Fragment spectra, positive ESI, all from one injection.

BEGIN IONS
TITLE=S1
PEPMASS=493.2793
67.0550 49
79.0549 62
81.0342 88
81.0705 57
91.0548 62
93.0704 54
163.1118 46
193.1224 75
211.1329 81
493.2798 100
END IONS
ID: Best ion formula, uncertain: C27H41O8+. Confidence 0.81. Collision energy 27.5.
Assigned peaks: 67.0550 C5H7+; 79.0549 C6H7+; 81.0342 C5H5O+; 81.0705 C6H9+; 91.0548 C7H7+; 93.0704 C7H9+; 163.1118 C11H15O+; 193.1224 C12H17O2+; 211.1329 C12H19O3+; 493.2798 C27H41O8+ (precursor)

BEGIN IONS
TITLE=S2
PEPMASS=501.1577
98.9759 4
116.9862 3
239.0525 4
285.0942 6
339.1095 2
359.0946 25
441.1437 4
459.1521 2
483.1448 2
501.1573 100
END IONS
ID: No formula scored well. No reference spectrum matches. Collision energy 27.5.

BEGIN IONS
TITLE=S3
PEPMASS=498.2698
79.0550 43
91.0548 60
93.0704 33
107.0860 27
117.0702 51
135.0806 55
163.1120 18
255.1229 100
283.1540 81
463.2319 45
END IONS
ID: Best ion formula, uncertain: C25H40NO9+. Confidence 0.83. Collision energy 27.5.
Assigned peaks: 79.0550 C6H7+; 91.0548 C7H7+; 93.0704 C7H9+; 107.0860 C8H11+; 117.0702 C9H9+; 135.0806 C9H11O+; 163.1120 C11H15O+; 255.1229 C13H19O5+; 283.1540 C15H23O5+

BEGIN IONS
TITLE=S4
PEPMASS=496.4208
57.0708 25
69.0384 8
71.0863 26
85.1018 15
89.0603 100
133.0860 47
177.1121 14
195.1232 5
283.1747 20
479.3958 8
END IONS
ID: Tentatively 3,6,9,12,15,18-Hexaoxadotriacontan-1-ol, CCCCCCCCCCCCCCOCCOCCOCCOCCOCCOCCO or a related isomer (C26H54O7, [M+NH4]+). Class: Organooxygen compounds. Confidence 0.58. Collision energy 27.5.
Ranked candidates for C26H54O7 [M+NH4]+: 3,6,9,12,15,18-Hexaoxadotriacontan-1-ol, CCCCCCCCCCCCCCOCCOCCOCCOCCOCCOCCO (0.58); other (0.42)
Assigned peaks: 57.0708 C4H9+; 71.0863 C5H11+; 85.1018 C6H13+; 195.1232 C8H19O5+; 479.3958 C26H55O7+ loss of NH3

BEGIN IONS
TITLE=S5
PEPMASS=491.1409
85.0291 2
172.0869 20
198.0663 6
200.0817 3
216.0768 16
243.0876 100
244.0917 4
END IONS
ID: By mass alone: 172.0869 C10H10N3+. Candidate ion formulas, none certain: C21H23N4O10+ 0.16. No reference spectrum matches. Collision energy 27.5.

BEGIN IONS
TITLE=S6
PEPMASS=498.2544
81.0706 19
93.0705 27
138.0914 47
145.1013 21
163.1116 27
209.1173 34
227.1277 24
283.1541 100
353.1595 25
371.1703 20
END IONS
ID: The ion is C21H40NO12+. Confidence 0.99. Collision energy 27.5.
Assigned peaks: 81.0706 C6H9+; 93.0705 C7H9+; 145.1013 C11H13+; 163.1116 C11H15O+; 209.1173 C12H17O3+; 227.1277 C12H19O4+; 353.1595 C18H25O7+ loss of C3H15NO5; 371.1703 C18H27O8+ loss of C3H13NO4

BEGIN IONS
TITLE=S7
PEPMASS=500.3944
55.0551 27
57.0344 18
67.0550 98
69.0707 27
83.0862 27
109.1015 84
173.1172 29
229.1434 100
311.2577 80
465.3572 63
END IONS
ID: C28H54NO6+; most likely C28H50O6 as [M+NH4]+. No structure assigned. Confidence 0.96. Collision energy 27.5.
Assigned peaks: 55.0551 C4H7+; 57.0344 C3H5O+; 67.0550 C5H7+; 69.0707 C5H9+; 83.0862 C6H11+; 109.1015 C8H13+; 173.1172 C9H17O3+; 229.1434 C12H21O4+; 465.3572 C28H49O5+ loss of H2O + NH3

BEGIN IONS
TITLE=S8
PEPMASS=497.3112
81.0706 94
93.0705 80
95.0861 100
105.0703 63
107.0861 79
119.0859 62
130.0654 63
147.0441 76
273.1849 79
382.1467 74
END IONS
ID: Best ion formula, uncertain: C27H45O8+. Confidence 0.83. Collision energy 27.5.
Assigned peaks: 81.0706 C6H9+; 93.0705 C7H9+; 95.0861 C7H11+; 105.0703 C8H9+; 107.0861 C8H11+; 119.0859 C9H11+; 147.0441 C9H7O2+; 273.1849 C18H25O2+

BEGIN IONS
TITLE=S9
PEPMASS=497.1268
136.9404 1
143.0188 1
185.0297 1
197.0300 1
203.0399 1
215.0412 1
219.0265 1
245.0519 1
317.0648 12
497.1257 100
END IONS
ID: Best ion formula, uncertain: C20H26NaO13+. Confidence 0.81. Collision energy 27.5.
Assigned peaks: 143.0188 C2H7O7+; 185.0297 C4H9O8+; 197.0300 C5H9O8+; 203.0399 C4H11O9+; 215.0412 C5H11O9+; 219.0265 C9H8NaO5+; 245.0519 C6H13O10+; 317.0648 C14H14NaO7+ loss of C6H12O6; 497.1257 C20H26NaO13+ (precursor)

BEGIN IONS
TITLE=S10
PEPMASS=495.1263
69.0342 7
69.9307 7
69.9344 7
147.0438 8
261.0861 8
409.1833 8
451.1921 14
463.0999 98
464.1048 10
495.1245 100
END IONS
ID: C24H24NaO10+; most likely C24H24O10 as [M+Na]+. No structure assigned. Confidence 0.70. Collision energy 27.5.
Assigned peaks: 69.0342 C4H5O+; 147.0438 C9H7O2+; 463.0999 C23H20NaO9+ loss of CH4O; 495.1245 C24H24NaO10+ (precursor)

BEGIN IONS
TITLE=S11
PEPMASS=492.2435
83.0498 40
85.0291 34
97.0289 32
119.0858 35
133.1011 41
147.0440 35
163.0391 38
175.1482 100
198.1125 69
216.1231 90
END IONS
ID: Best ion formula, uncertain: C22H38NO11+. Confidence 0.58. Collision energy 27.5.
Assigned peaks: 83.0498 C5H7O+; 85.0291 C4H5O2+; 97.0289 C5H5O2+; 119.0858 C9H11+; 133.1011 C10H13+; 147.0440 C9H7O2+; 163.0391 C9H7O3+; 175.1482 C13H19+; 198.1125 C10H16NO3+; 216.1231 C10H18NO4+

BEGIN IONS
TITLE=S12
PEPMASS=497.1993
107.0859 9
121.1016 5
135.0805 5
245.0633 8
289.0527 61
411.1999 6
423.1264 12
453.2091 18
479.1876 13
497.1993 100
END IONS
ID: C22H34NaO11+; most likely C22H34O11 as [M+Na]+. No structure assigned. Collision energy 27.5.

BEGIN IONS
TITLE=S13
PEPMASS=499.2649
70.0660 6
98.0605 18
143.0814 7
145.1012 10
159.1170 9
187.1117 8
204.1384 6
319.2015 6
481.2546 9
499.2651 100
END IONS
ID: Precursor loses H2O to 481.2546, C6H12O6 to 319.2015. Candidate ion formulas, none certain: C24H39N2O9+ 0.83. Assuming C24H39N2O9+: fragments: 481.2546 C24H37N2O8+, 319.2015 C18H27N2O3+, 204.1384 C13H18NO+, 187.1117 C13H15O+, 159.1170 C12H15+, 145.1012 C11H13+, 143.0814 C6H11N2O2+, 98.0605 C5H8NO+, 70.0660 C4H8N+. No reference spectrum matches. Collision energy 27.5.

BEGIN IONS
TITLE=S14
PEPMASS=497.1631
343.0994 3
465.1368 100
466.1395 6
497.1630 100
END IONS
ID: Best ion formula, uncertain: C21H30NaO12+. Confidence 0.83. Collision energy 27.5.
Assigned peaks: 465.1368 C20H26NaO11+ loss of CH4O; 497.1630 C21H30NaO12+ (precursor)

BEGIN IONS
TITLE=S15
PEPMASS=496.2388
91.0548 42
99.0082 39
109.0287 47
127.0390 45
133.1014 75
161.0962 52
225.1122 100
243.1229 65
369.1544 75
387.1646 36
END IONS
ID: Best ion formula, uncertain: C21H38NO12+. Confidence 0.87. Collision energy 27.5.
Assigned peaks: 91.0548 C7H7+; 99.0082 C4H3O3+; 109.0287 C6H5O2+; 127.0390 C6H7O3+; 133.1014 C10H13+; 161.0962 C11H13O+; 225.1122 C12H17O4+; 243.1229 C12H19O5+; 369.1544 C18H25O8+ loss of C3H13NO4

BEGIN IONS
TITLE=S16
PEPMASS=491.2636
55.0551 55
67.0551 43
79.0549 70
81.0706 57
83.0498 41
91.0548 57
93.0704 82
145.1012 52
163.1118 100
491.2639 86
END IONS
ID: Candidate ion formulas, none certain: C27H39O8+ 0.70. Assuming C27H39O8+: fragment formulas: 163.1118 C11H15O+, 145.1012 C11H13+, 93.0704 C7H9+, 91.0548 C7H7+, 83.0498 C5H7O+, 81.0706 C6H9+, 79.0549 C6H7+, 67.0551 C5H7+, 55.0551 C4H7+. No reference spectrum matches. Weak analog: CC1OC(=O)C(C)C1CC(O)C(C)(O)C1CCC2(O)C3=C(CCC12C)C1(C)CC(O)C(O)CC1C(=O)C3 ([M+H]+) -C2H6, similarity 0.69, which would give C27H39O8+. Collision energy 27.5.

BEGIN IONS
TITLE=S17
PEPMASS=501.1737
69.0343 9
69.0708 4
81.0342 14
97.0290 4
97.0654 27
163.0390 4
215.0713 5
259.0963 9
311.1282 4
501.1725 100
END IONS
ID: By mass alone: 97.0654 C6H9O+, 97.0290 C5H5O2+, 81.0342 C5H5O+. No formula scored well. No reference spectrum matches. Collision energy 27.5.

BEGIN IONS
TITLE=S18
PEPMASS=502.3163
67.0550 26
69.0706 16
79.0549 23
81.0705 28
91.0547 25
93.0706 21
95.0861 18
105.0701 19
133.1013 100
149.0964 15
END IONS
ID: [M+NH4]+ of C29H40O6; best candidate, uncertain: CCCc1ccc(C2OC(C(O)CO)C3OC(c4ccc(CCC)cc4)OC(CCC)C3O2)cc1. Confidence 0.57. Collision energy 27.5.
Ranked candidates for C29H40O6 [M+NH4]+: CCCc1ccc(C2OC(C(O)CO)C3OC(c4ccc(CCC)cc4)OC(CCC)C3O2)cc1 (0.57); other (0.43)
Assigned peaks: 67.0550 C5H7+; 69.0706 C5H9+; 79.0549 C6H7+; 81.0705 C6H9+; 91.0547 C7H7+; 93.0706 C7H9+; 95.0861 C7H11+; 105.0701 C8H9+; 133.1013 C10H13+; 149.0964 C10H13O+

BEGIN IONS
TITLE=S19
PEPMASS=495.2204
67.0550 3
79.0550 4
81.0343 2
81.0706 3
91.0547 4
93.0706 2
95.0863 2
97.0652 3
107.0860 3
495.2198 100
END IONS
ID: By mass alone: 107.0860 C8H11+, 97.0652 C6H9O+, 95.0863 C7H11+, 93.0706 C7H9+, 91.0547 C7H7+, 81.0706 C6H9+, 79.0550 C6H7+. Possible markers: 91.0547 (benzyl or tropylium). No formula scored well. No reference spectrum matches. Collision energy 27.5.

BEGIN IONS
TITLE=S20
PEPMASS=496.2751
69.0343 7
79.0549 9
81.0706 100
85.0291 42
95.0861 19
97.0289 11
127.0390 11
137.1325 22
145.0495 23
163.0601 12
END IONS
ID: Tentatively Jasminoside N, CC(C)=CCCC(C)=CCOC1OC(COC2OC(CO)C(O)C(O)C2O)C(O)C(O)C1O or a related isomer (C22H38O11, [M+NH4]+). Confidence 0.51. Collision energy 27.5.
Ranked candidates for C22H38O11 [M+NH4]+: Jasminoside N, CC(C)=CCCC(C)=CCOC1OC(COC2OC(CO)C(O)C(O)C2O)C(O)C(O)C1O (0.12); C=CC(C)(CCC=C(C)C)OC1OC(CO)C(OC2OC(CO)C(O)C(O)C2O)C(O)C1O (0.09); CC(C)=CCCC(C)=CCOC1OC(CO)C(OC2OC(CO)C(O)C(O)C2O)C(O)C1O (0.06); C=CC(C)(CCC=C(C)C)OC1OC(COC2OC(CO)C(O)C(O)C2O)C(O)C(O)C1O (in silico) (0.03); other (0.70)
Assigned peaks: 69.0343 C4H5O+; 79.0549 C6H7+; 81.0706 C6H9+; 85.0291 C4H5O2+; 95.0861 C7H11+; 97.0289 C5H5O2+; 127.0390 C6H7O3+; 137.1325 C10H17+; 145.0495 C6H9O4+; 163.0601 C6H11O5+

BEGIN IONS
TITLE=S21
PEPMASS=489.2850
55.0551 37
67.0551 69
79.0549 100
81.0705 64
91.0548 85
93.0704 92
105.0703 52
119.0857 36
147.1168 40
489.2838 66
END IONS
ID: Best ion formula, uncertain: C28H41O7+. Confidence 0.81. Collision energy 27.5.
Assigned peaks: 55.0551 C4H7+; 67.0551 C5H7+; 79.0549 C6H7+; 81.0705 C6H9+; 91.0548 C7H7+; 93.0704 C7H9+; 105.0703 C8H9+; 119.0857 C9H11+; 147.1168 C11H15+; 489.2838 C28H41O7+ (precursor)

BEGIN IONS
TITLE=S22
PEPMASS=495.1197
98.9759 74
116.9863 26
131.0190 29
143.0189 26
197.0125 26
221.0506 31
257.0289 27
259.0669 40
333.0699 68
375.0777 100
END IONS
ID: No formula scored well. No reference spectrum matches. Collision energy 27.5.

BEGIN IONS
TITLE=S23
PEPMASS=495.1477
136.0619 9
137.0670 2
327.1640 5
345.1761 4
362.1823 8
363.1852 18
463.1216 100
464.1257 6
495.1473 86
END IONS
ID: Precursor loses CH4O to 463.1216. By mass alone: 136.0619 C5H6N5+. Candidate ion formulas, none certain: C20H27N6O5S2+ 0.12. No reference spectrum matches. Collision energy 27.5.

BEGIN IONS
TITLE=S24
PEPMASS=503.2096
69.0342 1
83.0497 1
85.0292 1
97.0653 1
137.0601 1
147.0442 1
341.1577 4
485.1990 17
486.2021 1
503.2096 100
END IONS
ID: Best ion formula, uncertain: C21H36NaO12+. Confidence 0.71. Collision energy 27.5.
Assigned peaks: 69.0342 C4H5O+; 83.0497 C5H7O+; 85.0292 C4H5O2+; 97.0653 C6H9O+; 137.0601 C8H9O2+; 147.0442 C9H7O2+; 341.1577 C15H26NaO7+ loss of C6H10O5; 485.1990 C21H34NaO11+ loss of H2O; 503.2096 C21H36NaO12+ (precursor)

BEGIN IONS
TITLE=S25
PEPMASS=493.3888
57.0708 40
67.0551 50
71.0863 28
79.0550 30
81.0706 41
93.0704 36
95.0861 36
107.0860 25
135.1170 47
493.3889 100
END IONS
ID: Best ion formula, uncertain: C30H53O5+. Collision energy 27.5.
Assigned peaks: 57.0708 C4H9+; 67.0551 C5H7+; 71.0863 C5H11+; 79.0550 C6H7+; 81.0706 C6H9+; 93.0704 C7H9+; 95.0861 C7H11+; 107.0860 C8H11+; 135.1170 C10H15+; 493.3889 C30H53O5+ (precursor)

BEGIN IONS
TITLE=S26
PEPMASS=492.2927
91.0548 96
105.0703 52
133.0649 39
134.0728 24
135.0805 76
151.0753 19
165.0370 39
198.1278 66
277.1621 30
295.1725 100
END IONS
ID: Best ion formula, uncertain: C31H42NO2S+. Confidence 0.51. Collision energy 27.5.
Assigned peaks: 91.0548 C7H7+; 105.0703 C8H9+; 133.0649 C9H9O+; 134.0728 C9H10O+•; 135.0805 C9H11O+; 151.0753 C9H11O2+; 165.0370 C9H9OS+; 198.1278 C14H16N+; 277.1621 C17H25OS+; 295.1725 C17H27O2S+ loss of C14H15N

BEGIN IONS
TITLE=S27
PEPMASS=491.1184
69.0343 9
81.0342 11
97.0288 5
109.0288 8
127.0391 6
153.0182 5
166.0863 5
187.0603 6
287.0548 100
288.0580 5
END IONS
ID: [M+H]+ of C23H22O12; probably kaempferol-O-acetylhexoside, CC(=O)OCC1OC(Oc2c(-c3ccc(O)cc3)oc3cc(O)cc(O)c3c2=O)C(O)C(O)C1O or a near isomer. Confidence 0.89. Collision energy 27.5.
Ranked candidates for C23H22O12 [M+H]+: kaempferol-O-acetylhexoside, CC(=O)OCC1OC(Oc2c(-c3ccc(O)cc3)oc3cc(O)cc(O)c3c2=O)C(O)C(O)C1O (0.20); other (0.80)
Assigned peaks: 69.0343 C4H5O+; 81.0342 C5H5O+; 97.0288 C5H5O2+; 109.0288 C6H5O2+; 127.0391 C6H7O3+; 153.0182 C7H5O4+; 187.0603 C8H11O5+; 287.0548 C15H11O6+

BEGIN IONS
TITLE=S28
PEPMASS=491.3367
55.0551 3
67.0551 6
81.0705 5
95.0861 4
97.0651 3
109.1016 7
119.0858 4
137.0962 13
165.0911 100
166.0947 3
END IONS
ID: Best ion formula, uncertain: C29H47O6+. Confidence 0.83. Collision energy 27.5.
Assigned peaks: 67.0551 C5H7+; 81.0705 C6H9+; 109.1016 C8H13+; 137.0962 C9H13O+; 165.0911 C10H13O2+

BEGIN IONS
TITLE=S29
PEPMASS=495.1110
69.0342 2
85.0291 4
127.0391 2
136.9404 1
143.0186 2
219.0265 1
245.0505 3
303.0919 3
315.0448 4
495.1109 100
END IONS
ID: Best ion formula, uncertain: C20H24NaO13+. Collision energy 27.5.

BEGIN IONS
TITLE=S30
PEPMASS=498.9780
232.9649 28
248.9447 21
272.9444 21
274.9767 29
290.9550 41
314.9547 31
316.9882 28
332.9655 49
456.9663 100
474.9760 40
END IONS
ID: Reads as inorganic or metal-containing ion. Confidence 0.80. Collision energy 27.5.

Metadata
Organism listed for the study: Lygodium japonicum
Mass spectrometer: Q Exactive
Project: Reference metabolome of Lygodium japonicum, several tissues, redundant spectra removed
